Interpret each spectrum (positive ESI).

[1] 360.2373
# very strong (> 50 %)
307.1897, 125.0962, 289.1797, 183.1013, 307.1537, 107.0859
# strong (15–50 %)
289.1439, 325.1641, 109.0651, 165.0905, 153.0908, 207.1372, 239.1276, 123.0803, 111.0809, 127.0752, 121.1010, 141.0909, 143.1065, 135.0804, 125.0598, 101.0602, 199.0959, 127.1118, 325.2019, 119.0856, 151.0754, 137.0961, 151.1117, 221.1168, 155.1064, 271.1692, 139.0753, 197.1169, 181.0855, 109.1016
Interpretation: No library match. No confident formula. By mass alone: 155.1064 C9H15O2+, 151.1117 C10H15O+, 151.0754 C9H11O2+, 143.1065 C8H15O2+, 141.0909 C8H13O2+, 139.0753 C8H11O2+, 137.0961 C9H13O+, 135.0804 C9H11O+, 127.1118 C8H15O+, 127.0752 C7H11O2+, 125.0962 C8H13O+, 125.0598 C7H9O2+, 123.0803 C8H11O+, 119.0856 C9H11+, 111.0809 C7H11O+, 109.1016 C8H13+, 109.0651 C7H9O+, 107.0859 C8H11+, 101.0602 C5H9O2+. Eluted at 184 s.

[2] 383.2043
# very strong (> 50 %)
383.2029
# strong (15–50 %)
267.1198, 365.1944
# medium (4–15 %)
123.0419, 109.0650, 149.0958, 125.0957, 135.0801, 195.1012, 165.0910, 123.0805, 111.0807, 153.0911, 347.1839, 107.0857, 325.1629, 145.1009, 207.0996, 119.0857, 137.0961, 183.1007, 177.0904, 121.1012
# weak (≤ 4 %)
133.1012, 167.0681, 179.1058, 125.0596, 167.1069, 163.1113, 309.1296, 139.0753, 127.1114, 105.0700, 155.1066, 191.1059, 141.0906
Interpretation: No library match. No confident formula. By mass alone: 167.1069 C10H15O2+, 163.1113 C11H15O+, 155.1066 C9H15O2+, 153.0911 C9H13O2+, 149.0958 C10H13O+, 145.1009 C11H13+, 141.0906 C8H13O2+, 137.0961 C9H13O+, 135.0801 C9H11O+, 133.1012 C10H13+, 127.1114 C8H15O+, 125.0957 C8H13O+, 125.0596 C7H9O2+, 123.0805 C8H11O+, 119.0857 C9H11+, 111.0807 C7H11O+, 109.0650 C7H9O+, 107.0857 C8H11+, 105.0700 C8H9+. Eluted at 186 s.

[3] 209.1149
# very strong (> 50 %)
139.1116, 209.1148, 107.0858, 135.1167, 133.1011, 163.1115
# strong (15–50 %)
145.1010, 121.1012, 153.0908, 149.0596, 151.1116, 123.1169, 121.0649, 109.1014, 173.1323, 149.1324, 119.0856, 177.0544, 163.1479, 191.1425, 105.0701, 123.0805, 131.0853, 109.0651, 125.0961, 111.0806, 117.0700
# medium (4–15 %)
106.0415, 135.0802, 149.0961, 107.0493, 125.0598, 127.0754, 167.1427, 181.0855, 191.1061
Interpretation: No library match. No confident formula. By mass alone: 139.1116 C9H15O+, 135.0802 C9H11O+, 127.0754 C7H11O2+, 125.0961 C8H13O+, 123.1169 C9H15+, 111.0806 C7H11O+, 109.1014 C8H13+. Eluted at 188 s.

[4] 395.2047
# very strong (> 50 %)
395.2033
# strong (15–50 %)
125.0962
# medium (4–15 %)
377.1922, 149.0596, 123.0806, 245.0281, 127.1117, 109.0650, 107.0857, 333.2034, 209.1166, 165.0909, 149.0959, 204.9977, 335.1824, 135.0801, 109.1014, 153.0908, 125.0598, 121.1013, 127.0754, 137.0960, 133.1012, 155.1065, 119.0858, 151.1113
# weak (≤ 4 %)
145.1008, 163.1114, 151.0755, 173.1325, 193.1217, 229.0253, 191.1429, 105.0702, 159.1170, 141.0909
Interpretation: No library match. No confident formula. By mass alone: 173.1325 C13H17+, 163.1114 C11H15O+, 159.1170 C12H15+, 155.1065 C9H15O2+, 151.1113 C10H15O+, 151.0755 C9H11O2+, 149.0959 C10H13O+, 145.1008 C11H13+, 141.0909 C8H13O2+, 137.0960 C9H13O+, 135.0801 C9H11O+, 133.1012 C10H13+, 127.1117 C8H15O+, 127.0754 C7H11O2+, 125.0962 C8H13O+, 125.0598 C7H9O2+, 123.0806 C8H11O+, 119.0858 C9H11+, 109.1014 C8H13+, 109.0650 C7H9O+, 107.0857 C8H11+, 105.0702 C8H9+. Eluted at 188 s.

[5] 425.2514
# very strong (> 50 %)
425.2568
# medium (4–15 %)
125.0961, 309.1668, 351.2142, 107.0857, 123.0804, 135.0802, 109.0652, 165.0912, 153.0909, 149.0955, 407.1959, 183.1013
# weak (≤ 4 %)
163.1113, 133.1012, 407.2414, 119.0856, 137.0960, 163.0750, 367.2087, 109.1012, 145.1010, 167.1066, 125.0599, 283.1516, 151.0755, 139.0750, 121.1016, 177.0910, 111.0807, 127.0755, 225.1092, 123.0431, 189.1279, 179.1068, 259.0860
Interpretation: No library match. No confident formula. By mass alone: 165.0912 C10H13O2+, 163.1113 C11H15O+, 151.0755 C9H11O2+, 145.1010 C11H13+, 137.0960 C9H13O+, 135.0802 C9H11O+, 133.1012 C10H13+, 127.0755 C7H11O2+, 125.0961 C8H13O+, 125.0599 C7H9O2+, 123.0804 C8H11O+, 119.0856 C9H11+, 111.0807 C7H11O+, 109.1012 C8H13+, 109.0652 C7H9O+, 107.0857 C8H11+. Eluted at 188 s.

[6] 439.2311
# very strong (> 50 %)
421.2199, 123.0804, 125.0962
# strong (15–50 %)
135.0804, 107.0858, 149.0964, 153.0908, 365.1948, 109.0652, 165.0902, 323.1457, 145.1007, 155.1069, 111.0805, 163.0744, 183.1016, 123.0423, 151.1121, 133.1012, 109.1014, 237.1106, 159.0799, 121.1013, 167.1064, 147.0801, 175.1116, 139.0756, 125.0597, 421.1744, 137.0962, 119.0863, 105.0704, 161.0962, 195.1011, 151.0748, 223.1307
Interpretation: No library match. No confident formula. By mass alone: 155.1069 C9H15O2+, 151.1121 C10H15O+, 149.0964 C10H13O+, 145.1007 C11H13+, 139.0756 C8H11O2+, 137.0962 C9H13O+, 135.0804 C9H11O+, 133.1012 C10H13+, 125.0962 C8H13O+, 125.0597 C7H9O2+, 123.0804 C8H11O+, 111.0805 C7H11O+, 109.1014 C8H13+, 109.0652 C7H9O+, 107.0858 C8H11+, 105.0704 C8H9+. Eluted at 188 s.

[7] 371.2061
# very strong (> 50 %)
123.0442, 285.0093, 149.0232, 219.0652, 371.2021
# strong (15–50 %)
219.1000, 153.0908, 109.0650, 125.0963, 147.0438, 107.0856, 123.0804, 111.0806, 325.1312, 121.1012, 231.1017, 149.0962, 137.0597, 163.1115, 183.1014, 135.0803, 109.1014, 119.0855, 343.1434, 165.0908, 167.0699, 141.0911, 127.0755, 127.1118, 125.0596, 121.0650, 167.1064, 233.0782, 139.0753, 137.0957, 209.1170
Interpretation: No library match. No confident formula. By mass alone: 163.1115 C11H15O+, 149.0962 C10H13O+, 141.0911 C8H13O2+, 139.0753 C8H11O2+, 137.0957 C9H13O+, 137.0597 C8H9O2+, 135.0803 C9H11O+, 127.1118 C8H15O+, 127.0755 C7H11O2+, 125.0963 C8H13O+, 125.0596 C7H9O2+, 123.0804 C8H11O+, 123.0442 C7H7O2+, 121.0650 C8H9O+, 119.0855 C9H11+, 111.0806 C7H11O+, 109.1014 C8H13+, 109.0650 C7H9O+, 107.0856 C8H11+. Eluted at 189 s.

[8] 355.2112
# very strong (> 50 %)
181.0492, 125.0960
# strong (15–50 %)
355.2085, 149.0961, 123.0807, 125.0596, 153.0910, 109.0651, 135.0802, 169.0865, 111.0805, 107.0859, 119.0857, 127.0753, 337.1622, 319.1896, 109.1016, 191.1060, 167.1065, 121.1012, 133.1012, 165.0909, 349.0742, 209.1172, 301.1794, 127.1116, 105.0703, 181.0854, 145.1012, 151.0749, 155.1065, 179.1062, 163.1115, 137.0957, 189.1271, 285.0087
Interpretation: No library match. No confident formula. By mass alone: 163.1115 C11H15O+, 155.1065 C9H15O2+, 153.0910 C9H13O2+, 149.0961 C10H13O+, 145.1012 C11H13+, 137.0957 C9H13O+, 135.0802 C9H11O+, 133.1012 C10H13+, 127.1116 C8H15O+, 127.0753 C7H11O2+, 125.0960 C8H13O+, 125.0596 C7H9O2+, 123.0807 C8H11O+, 119.0857 C9H11+, 111.0805 C7H11O+, 109.1016 C8H13+, 109.0651 C7H9O+, 107.0859 C8H11+, 105.0703 C8H9+. Eluted at 189 s.

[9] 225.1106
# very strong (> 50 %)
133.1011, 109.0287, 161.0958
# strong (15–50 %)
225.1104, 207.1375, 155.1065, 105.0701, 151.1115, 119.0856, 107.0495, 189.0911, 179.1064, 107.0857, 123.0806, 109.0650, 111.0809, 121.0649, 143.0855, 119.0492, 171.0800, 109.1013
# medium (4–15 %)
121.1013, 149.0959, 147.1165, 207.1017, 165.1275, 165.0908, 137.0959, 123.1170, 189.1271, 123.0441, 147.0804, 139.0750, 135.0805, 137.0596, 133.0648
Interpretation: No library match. No confident formula. By mass alone: 165.1275 C11H17O+, 155.1065 C9H15O2+, 151.1115 C10H15O+, 149.0959 C10H13O+, 147.1165 C11H15+, 137.0959 C9H13O+, 135.0805 C9H11O+, 133.1011 C10H13+, 123.1170 C9H15+, 123.0806 C8H11O+, 123.0441 C7H7O2+, 121.0649 C8H9O+, 119.0856 C9H11+, 111.0809 C7H11O+, 109.1013 C8H13+, 109.0650 C7H9O+, 109.0287 C6H5O2+, 107.0857 C8H11+, 107.0495 C7H7O+, 105.0701 C8H9+. Eluted at 190 s.

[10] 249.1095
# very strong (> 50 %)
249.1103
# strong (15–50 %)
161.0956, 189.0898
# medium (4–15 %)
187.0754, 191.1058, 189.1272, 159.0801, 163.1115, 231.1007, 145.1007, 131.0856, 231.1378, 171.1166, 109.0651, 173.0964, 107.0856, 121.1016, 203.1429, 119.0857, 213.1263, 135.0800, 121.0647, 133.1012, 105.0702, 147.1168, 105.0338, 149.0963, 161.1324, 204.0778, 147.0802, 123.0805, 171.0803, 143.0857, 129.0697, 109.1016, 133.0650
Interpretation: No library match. No confident formula. By mass alone: 163.1115 C11H15O+, 149.0963 C10H13O+, 147.1168 C11H15+, 135.0800 C9H11O+, 133.1012 C10H13+, 123.0805 C8H11O+, 121.0647 C8H9O+, 119.0857 C9H11+, 109.1016 C8H13+, 109.0651 C7H9O+, 107.0856 C8H11+, 105.0702 C8H9+. Eluted at 190 s.

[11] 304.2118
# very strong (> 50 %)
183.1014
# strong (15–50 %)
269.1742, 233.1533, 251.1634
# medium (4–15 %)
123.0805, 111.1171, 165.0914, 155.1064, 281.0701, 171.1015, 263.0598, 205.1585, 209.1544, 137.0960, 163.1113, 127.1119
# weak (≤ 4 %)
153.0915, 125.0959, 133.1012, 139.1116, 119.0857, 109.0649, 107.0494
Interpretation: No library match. No confident formula. By mass alone: 171.1015 C9H15O3+, 155.1064 C9H15O2+, 111.1171 C8H15+. Eluted at 190 s.

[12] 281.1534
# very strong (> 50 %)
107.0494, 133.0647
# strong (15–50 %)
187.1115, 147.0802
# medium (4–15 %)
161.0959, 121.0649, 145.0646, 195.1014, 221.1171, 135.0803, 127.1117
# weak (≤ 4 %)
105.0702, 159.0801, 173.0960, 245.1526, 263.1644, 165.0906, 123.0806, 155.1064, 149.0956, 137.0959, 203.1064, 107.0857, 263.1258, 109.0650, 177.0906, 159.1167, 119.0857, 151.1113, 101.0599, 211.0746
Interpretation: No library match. No confident formula. By mass alone: 121.0649 C8H9O+, 107.0494 C7H7O+. Eluted at 191 s.

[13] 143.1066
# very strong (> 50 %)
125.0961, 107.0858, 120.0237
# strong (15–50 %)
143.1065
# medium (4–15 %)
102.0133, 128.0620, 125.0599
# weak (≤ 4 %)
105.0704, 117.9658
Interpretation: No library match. No confident formula. By mass alone: 125.0961 C8H13O+. Eluted at 192 s.

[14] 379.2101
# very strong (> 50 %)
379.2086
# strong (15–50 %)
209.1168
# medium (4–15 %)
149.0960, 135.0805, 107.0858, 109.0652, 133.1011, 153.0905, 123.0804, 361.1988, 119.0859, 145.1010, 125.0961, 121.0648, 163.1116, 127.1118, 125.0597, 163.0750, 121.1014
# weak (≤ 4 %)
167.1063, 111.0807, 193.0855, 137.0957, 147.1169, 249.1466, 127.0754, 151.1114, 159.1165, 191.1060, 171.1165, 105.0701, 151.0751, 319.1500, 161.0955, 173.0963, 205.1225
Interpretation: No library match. No confident formula. By mass alone: 171.1165 C13H15+, 163.1116 C11H15O+, 159.1165 C12H15+, 151.1114 C10H15O+, 149.0960 C10H13O+, 147.1169 C11H15+, 145.1010 C11H13+, 137.0957 C9H13O+, 135.0805 C9H11O+, 133.1011 C10H13+, 127.1118 C8H15O+, 127.0754 C7H11O2+, 125.0961 C8H13O+, 125.0597 C7H9O2+, 123.0804 C8H11O+, 121.0648 C8H9O+, 119.0859 C9H11+, 111.0807 C7H11O+, 109.0652 C7H9O+, 107.0858 C8H11+, 105.0701 C8H9+. Eluted at 192 s.

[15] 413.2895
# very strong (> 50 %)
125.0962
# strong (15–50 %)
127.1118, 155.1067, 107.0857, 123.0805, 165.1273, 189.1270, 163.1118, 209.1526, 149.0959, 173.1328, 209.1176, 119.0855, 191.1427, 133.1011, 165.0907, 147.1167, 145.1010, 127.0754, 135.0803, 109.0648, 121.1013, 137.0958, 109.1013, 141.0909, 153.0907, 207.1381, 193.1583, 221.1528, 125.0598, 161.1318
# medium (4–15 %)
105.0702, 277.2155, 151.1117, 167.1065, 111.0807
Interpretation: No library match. No confident formula. By mass alone: 173.1328 C13H17+, 165.1273 C11H17O+, 163.1118 C11H15O+, 155.1067 C9H15O2+, 151.1117 C10H15O+, 149.0959 C10H13O+, 147.1167 C11H15+, 145.1010 C11H13+, 141.0909 C8H13O2+, 137.0958 C9H13O+, 135.0803 C9H11O+, 133.1011 C10H13+, 127.1118 C8H15O+, 127.0754 C7H11O2+, 125.0962 C8H13O+, 125.0598 C7H9O2+, 123.0805 C8H11O+, 119.0855 C9H11+, 111.0807 C7H11O+, 109.1013 C8H13+, 109.0648 C7H9O+, 107.0857 C8H11+, 105.0702 C8H9+. Eluted at 192 s.

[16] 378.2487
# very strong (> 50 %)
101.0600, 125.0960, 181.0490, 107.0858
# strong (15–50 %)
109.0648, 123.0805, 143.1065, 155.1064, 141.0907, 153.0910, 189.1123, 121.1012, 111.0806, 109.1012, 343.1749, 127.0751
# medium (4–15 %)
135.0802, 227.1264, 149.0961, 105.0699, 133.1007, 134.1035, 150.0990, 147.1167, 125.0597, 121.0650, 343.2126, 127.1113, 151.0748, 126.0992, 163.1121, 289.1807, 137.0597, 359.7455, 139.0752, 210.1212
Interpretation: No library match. No confident formula. By mass alone: 163.1121 C11H15O+, 155.1064 C9H15O2+, 153.0910 C9H13O2+, 149.0961 C10H13O+, 147.1167 C11H15+, 143.1065 C8H15O2+, 141.0907 C8H13O2+, 137.0597 C8H9O2+, 135.0802 C9H11O+, 133.1007 C10H13+, 127.1113 C8H15O+, 127.0751 C7H11O2+, 125.0960 C8H13O+, 125.0597 C7H9O2+, 123.0805 C8H11O+, 121.0650 C8H9O+, 111.0806 C7H11O+, 109.1012 C8H13+, 109.0648 C7H9O+, 107.0858 C8H11+, 105.0699 C8H9+, 101.0600 C5H9O2+. Eluted at 194 s.

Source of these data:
The study covers: Homo sapiens, Felis catus
Acquired on: qExactive
Method: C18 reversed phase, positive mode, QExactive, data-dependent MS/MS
Extract: 70% methanol swab extract
Data set: Fermentation Festival Samples GNPS
Tags: Fermentation
Accession: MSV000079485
